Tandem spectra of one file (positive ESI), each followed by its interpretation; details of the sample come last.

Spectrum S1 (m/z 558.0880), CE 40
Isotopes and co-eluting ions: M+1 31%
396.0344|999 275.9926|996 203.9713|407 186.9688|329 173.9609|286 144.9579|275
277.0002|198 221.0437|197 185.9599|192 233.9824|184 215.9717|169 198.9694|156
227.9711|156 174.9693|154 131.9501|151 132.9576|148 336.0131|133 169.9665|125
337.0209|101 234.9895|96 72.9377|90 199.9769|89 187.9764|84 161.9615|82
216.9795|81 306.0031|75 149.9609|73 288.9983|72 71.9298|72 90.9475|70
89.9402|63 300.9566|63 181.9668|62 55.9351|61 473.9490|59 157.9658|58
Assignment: Reads as inorganic or metal-containing ion. (p = 0.80). Retention 118 s.

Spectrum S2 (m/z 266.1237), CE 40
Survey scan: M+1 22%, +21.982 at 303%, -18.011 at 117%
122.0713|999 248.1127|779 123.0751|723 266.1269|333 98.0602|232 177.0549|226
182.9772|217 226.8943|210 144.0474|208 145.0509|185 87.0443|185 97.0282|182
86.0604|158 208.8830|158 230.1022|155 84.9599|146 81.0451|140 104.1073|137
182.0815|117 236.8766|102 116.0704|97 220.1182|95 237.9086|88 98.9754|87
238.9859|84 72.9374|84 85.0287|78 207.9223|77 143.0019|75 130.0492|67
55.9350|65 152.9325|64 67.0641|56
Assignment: Likely formula C10H19NO7 ([M+H]+, ion C10H20NO7+). Retention 118 s.

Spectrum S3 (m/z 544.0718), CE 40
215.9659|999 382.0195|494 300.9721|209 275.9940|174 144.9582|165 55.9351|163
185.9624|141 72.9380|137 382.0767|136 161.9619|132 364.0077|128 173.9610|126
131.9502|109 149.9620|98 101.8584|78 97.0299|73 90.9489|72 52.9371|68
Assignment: Reads as inorganic or metal-containing ion. (p = 0.80) The spectrum may be mixed. Retention 119 s.

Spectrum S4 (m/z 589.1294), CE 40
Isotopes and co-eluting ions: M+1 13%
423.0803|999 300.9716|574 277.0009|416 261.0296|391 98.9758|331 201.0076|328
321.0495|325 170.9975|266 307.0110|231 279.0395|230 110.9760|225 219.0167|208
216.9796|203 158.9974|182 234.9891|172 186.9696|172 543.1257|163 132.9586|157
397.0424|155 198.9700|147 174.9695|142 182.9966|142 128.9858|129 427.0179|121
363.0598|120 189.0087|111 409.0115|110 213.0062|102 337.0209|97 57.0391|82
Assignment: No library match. Ranked ion formulas (unconfirmed): C18H31N4O14P2+, score 0.51. If right, neutral C18H30N4O14P2, [M+H]+. Under C18H31N4O14P2+: assigned ions: 543.1257 C17H29N4O12P2+, 427.0179 C15H12N2O11P+, 363.0598 C12H16N2O9P+, 337.0209 C6H15N2O10P2+, 277.0009 C11H6N2O5P+, 234.9891 C2H9N2O7P2+, 219.0167 C6H8N2O5P+, 213.0062 C7H6N2O4P+, 201.0076 C4H11O5P2+, 182.9966 C6H4N2O3P+, 170.9975 C3H9O4P2+, 158.9974 C2H9O4P2+. Precursor loses CH2O2 to 543.1257. Retention 118 s.

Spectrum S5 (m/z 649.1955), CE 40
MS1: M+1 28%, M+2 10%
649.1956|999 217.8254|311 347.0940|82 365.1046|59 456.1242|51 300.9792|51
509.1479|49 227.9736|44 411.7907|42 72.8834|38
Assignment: Best ion formula, uncertain: C25H38NaO18+. Retention 120 s.

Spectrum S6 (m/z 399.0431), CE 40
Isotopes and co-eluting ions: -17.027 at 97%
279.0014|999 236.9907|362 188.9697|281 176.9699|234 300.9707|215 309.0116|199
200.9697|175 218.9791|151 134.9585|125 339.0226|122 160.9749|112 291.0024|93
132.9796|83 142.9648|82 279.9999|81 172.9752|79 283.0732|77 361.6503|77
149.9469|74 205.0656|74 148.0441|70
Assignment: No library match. No formula scored well. Precursor loses C2H4O2 to 339.0226, C6H10O5 to 236.9907. Retention 119 s.

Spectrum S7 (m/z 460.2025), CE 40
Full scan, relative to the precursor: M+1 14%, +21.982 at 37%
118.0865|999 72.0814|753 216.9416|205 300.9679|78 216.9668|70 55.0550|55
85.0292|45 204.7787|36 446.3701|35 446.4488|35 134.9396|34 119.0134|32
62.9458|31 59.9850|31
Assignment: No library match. Ranked ion formulas (unconfirmed): C17H34NO13+, score 0.73. Under C17H34NO13+: peaks explained: 118.0865 C5H12NO2+, 85.0292 C4H5O2+, 72.0814 C4H10N+, 55.0550 C4H7+. Retention 118 s.

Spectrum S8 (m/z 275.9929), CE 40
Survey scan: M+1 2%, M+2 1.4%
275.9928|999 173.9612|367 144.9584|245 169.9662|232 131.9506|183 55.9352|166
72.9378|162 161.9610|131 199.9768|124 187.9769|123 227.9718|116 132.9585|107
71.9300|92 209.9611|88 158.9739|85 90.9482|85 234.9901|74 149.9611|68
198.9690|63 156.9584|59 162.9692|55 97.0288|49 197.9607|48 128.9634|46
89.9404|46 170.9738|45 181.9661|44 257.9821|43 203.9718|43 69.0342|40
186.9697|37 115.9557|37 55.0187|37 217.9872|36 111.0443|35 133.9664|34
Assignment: Reads as inorganic or metal-containing ion. (p = 0.80). Retention 119 s.

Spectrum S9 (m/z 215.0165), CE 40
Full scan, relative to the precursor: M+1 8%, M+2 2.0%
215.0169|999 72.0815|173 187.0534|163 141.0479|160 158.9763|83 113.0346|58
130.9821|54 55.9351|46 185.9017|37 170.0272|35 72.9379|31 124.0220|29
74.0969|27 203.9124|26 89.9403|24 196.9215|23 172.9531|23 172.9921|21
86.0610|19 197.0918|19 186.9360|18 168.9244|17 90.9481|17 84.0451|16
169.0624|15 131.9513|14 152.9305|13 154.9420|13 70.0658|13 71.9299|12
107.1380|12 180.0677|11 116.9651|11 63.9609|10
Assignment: Ion formula C6H8NaO7+; adduct and structure open. A better scan would help confirm this. Retention 119 s.

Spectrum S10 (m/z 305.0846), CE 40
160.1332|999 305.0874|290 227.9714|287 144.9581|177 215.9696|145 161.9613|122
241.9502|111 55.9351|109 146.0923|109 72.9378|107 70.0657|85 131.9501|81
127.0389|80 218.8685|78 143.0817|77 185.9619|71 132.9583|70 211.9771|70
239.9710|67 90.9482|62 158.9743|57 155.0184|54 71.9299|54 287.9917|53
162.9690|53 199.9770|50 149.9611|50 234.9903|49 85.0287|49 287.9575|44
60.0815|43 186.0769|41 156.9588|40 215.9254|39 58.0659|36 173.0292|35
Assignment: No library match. No formula scored well. Fragments with one fitting formula: 146.0923 C5H12N3O2+, 143.0817 C6H11N2O2+, 70.0657 C4H8N+. The spectrum may be mixed. Retention 119 s.

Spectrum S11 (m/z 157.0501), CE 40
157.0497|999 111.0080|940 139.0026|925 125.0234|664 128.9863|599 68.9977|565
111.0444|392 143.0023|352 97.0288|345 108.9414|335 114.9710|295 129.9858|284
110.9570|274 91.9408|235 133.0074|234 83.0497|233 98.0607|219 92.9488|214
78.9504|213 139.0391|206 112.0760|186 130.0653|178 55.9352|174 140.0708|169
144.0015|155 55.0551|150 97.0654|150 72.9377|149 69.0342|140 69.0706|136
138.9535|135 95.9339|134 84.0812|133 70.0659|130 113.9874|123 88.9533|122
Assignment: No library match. No formula scored well. Precursor loses CH4O to 125.0234, CH2O2 to 111.0444, C2H6O to 111.0080, C2H4O2 to 97.0288. Fragments with one fitting formula: 139.0391 C7H7O3+, 125.0234 C6H5O3+, 111.0444 C6H7O2+, 111.0080 C5H3O3+, 97.0654 C6H9O+, 97.0288 C5H5O2+, 83.0497 C5H7O+, 69.0706 C5H9+, 69.0342 C4H5O+. The spectrum may be mixed. Retention 118 s.

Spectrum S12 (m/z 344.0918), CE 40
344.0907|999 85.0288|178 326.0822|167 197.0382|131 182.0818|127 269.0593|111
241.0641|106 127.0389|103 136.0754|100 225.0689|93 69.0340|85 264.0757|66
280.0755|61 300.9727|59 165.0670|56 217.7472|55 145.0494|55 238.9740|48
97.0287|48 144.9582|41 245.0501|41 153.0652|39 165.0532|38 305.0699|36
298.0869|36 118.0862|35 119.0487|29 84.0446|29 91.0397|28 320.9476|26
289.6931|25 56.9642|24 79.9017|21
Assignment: Best ion formula, uncertain: C13H18N3O6S+. A better scan would help confirm this. (p = 0.71) The spectrum may be mixed. Retention 119 s.
Assigned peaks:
69.0340 C4H5O+
84.0446 C4H6NO+
85.0288 C4H5O2+
91.0397 C3H7O3+
97.0287 C5H5O2+
118.0862 C5H12NO2+
119.0487 C8H7O+
127.0389 C6H7O3+
136.0754 C8H10NO+
145.0494 C6H9O4+
165.0532 C7H7N3O2+•
165.0670 C8H9N2O2+
182.0818 C9H12NO3+
197.0382 C8H9N2O2S+
225.0689 C10H13N2O2S+
241.0641 C10H13N2O3S+
264.0757 C12H12N2O5+•
269.0593 C11H13N2O4S+
280.0755 C12H14N3O3S+
298.0869 C12H16N3O4S+
326.0822 C13H16N3O5S+
344.0907 C13H18N3O6S+ precursor

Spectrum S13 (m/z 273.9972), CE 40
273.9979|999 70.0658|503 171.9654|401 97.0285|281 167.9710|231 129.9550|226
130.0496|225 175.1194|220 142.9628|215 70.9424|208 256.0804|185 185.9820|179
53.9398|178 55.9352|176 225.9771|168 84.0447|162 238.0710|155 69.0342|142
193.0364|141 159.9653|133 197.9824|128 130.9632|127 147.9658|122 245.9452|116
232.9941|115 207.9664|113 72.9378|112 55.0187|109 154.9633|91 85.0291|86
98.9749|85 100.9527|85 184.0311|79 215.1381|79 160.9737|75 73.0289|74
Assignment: Reads as inorganic or metal-containing ion. A better scan would help confirm this. (p = 0.78) The spectrum may be mixed. Retention 118 s.

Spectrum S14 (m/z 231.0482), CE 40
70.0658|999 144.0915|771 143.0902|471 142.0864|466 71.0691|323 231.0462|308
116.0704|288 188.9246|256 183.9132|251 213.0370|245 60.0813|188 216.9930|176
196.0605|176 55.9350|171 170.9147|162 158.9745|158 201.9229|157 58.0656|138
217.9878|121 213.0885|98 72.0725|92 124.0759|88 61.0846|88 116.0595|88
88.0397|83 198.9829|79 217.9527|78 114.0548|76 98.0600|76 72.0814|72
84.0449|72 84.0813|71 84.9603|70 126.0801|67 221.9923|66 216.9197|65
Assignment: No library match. No formula scored well. Fragments with one fitting formula: 88.0397 C3H6NO2+, 84.0449 C4H6NO+. The spectrum may be mixed. Retention 119 s.

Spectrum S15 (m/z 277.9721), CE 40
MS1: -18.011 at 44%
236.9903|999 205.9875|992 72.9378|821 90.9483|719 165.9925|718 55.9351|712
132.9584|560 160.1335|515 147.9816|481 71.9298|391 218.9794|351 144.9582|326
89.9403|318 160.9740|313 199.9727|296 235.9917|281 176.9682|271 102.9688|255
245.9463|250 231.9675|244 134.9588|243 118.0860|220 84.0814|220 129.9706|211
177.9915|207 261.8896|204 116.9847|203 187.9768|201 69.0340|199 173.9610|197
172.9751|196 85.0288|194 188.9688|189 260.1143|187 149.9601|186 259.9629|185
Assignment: Reads as inorganic or metal-containing ion. (p = 0.80). Retention 119 s.

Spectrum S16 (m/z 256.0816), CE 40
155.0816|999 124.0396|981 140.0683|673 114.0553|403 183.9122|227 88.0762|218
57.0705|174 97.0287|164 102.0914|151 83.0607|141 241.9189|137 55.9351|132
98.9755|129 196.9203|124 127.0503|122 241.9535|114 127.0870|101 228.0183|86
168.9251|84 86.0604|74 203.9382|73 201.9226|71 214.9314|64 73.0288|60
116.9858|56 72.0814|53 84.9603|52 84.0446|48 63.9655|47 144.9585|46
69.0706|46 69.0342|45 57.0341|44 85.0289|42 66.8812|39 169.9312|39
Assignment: Ion formula C11H14NO6+; adduct and structure open. A better scan would help confirm this. The spectrum may be mixed. Retention 118 s.

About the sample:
Organism: Triticum aestivum
Instrument: Thermo Q Exactive HF-X Orbitrap
Extract: 80% methanol
Material: grain
Strain: Zhoumai 22
Method: positive polarity, C18
Sample metadata: chromatography: Reversed phase; Thermo Hypersil GOLD C18 (100 x 2.1mm, 1.9um); cultivar: ZM22
Data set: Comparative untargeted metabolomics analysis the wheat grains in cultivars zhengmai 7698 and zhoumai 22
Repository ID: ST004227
